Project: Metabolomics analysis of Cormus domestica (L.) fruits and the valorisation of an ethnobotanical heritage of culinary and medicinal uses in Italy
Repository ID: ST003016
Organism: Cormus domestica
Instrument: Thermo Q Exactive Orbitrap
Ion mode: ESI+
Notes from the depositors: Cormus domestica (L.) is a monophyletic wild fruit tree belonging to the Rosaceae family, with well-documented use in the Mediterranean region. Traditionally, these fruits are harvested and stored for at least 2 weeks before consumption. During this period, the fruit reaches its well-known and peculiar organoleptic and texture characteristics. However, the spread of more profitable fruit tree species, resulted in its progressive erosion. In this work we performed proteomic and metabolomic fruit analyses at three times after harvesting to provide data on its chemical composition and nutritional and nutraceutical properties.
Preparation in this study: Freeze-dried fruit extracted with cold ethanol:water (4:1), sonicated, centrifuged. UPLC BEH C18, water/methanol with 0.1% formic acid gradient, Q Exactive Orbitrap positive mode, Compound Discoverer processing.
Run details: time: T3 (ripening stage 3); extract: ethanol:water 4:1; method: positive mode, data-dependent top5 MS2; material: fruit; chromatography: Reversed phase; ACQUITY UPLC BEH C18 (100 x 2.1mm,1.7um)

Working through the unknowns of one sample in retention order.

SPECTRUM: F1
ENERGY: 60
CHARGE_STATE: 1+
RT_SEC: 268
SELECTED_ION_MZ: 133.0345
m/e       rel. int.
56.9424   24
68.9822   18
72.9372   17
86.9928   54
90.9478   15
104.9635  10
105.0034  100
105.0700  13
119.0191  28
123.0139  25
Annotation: Likely magnesium adduct ion: MgC3H9O4+. The spectrum may be mixed.

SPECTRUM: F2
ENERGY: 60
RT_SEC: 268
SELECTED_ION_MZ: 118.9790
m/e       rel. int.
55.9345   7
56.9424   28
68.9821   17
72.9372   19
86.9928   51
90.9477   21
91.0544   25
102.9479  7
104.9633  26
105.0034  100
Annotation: Losses from the precursor: C2H4 to 90.9477, C2H6O to 72.9372.

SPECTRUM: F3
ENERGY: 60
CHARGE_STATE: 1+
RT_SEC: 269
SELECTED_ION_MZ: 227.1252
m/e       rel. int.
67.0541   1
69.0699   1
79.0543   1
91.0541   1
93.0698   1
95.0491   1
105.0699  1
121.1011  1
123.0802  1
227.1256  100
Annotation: Likely formula C10H20O4 ([M+Na]+, ion C10H20NaO4+).
Peak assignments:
- 227.1256: C10H20NaO4+ (precursor)
- 123.0802: C8H11O+
- 121.1011: C9H13+
- 105.0699: C8H9+
- 95.0491: C6H7O+
- 93.0698: C7H9+
- 91.0541: C7H7+
- 79.0543: C6H7+
- 69.0699: C5H9+
- 67.0541: C5H7+

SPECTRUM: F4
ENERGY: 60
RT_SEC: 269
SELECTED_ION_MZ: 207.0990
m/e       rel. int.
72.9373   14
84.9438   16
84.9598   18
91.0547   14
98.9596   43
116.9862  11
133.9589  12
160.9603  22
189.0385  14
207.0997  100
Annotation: Tentative composition C10H16NaO3+. A better scan would help confirm this. Much of the strong signal is not assigned to this ion.

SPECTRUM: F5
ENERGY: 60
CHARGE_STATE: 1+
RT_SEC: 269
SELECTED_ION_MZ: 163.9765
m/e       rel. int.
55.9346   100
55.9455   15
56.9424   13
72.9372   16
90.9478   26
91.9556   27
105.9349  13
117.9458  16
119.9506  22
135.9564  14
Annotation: Reads as inorganic or metal-containing ion.

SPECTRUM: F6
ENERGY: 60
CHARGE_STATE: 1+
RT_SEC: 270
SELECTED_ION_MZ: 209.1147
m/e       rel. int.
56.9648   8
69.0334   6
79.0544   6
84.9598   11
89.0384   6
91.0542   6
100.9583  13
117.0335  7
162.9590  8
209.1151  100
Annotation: Tentative composition C10H18NaO3+.

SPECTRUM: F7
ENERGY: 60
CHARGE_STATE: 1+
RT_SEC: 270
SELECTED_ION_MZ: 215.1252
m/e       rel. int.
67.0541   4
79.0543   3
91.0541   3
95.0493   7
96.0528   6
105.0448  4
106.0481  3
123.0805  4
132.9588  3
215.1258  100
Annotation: Small ions: 105.0448 C6H5N2+.

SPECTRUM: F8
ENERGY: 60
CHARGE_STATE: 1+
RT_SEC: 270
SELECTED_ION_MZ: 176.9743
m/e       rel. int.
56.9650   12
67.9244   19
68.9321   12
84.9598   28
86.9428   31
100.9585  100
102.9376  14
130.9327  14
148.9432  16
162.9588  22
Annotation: Reads as inorganic or metal-containing ion.

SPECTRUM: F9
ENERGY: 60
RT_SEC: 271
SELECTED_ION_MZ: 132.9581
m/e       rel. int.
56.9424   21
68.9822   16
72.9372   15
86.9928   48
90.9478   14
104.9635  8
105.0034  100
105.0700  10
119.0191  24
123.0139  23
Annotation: Unassigned. The spectrum may be mixed.

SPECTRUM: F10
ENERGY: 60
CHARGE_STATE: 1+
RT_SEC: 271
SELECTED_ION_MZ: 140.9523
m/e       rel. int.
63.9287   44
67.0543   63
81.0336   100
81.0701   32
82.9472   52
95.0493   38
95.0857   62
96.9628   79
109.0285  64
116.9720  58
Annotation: Losses from the precursor: CO2 to 96.9628.

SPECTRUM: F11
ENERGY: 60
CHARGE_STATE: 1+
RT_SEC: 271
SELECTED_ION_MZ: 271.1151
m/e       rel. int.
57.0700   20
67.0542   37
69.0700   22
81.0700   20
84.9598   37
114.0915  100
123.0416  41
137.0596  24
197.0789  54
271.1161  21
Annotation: Tentative composition C11H20NaO6+.
Peak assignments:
- 271.1161: C11H20NaO6+ (precursor)
- 197.0789: C8H14NaO4+
- 137.0596: C8H9O2+
- 123.0416: C5H8NaO2+
- 81.0700: C6H9+
- 69.0700: C5H9+
- 67.0542: C5H7+
- 57.0700: C4H9+

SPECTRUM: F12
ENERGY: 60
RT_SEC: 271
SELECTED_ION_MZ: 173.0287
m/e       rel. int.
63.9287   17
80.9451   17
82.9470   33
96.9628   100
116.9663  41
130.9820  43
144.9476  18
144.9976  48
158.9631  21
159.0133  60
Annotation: Reads as inorganic or metal-containing ion. The spectrum may be mixed.

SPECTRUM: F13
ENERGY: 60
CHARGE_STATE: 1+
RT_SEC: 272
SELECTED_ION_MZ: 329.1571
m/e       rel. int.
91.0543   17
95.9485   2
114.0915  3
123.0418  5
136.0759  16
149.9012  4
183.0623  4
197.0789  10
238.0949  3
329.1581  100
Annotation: Likely formula C14H26O7 ([M+Na]+, ion C14H26NaO7+). A better scan would help confirm this.
Peak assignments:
- 329.1581: C14H26NaO7+ (precursor)
- 197.0789: C8H14NaO4+
- 183.0623: C7H12NaO4+
- 123.0418: C5H8NaO2+
- 91.0543: C7H7+

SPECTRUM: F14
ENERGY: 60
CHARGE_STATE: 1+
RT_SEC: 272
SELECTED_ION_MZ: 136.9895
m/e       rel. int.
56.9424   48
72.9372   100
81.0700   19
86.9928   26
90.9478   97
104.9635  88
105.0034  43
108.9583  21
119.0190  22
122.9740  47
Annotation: Reads as inorganic or metal-containing ion.

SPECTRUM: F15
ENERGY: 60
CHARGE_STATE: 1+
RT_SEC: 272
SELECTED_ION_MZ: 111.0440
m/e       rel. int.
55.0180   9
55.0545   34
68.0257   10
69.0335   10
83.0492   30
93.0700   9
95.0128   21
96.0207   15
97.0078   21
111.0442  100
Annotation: Likely formula C6H6O2 ([M+H]+, ion C6H7O2+).
Peak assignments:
- 111.0442: C6H7O2+ (precursor)
- 96.0207: C5H4O2+•
- 95.0128: C5H3O2+
- 83.0492: C5H7O+
- 69.0335: C4H5O+
- 55.0545: C4H7+
- 55.0180: C3H3O+
Possible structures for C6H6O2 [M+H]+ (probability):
- 2-Acetylfuran, CC(=O)c1ccco1, p=0.06
- Hydroquinone, Oc1ccc(O)cc1, p=0.06
- Resorcinol, Oc1cccc(O)c1, p=0.06
- Catechol, Oc1ccccc1O, p=0.04
- not listed, p=0.78
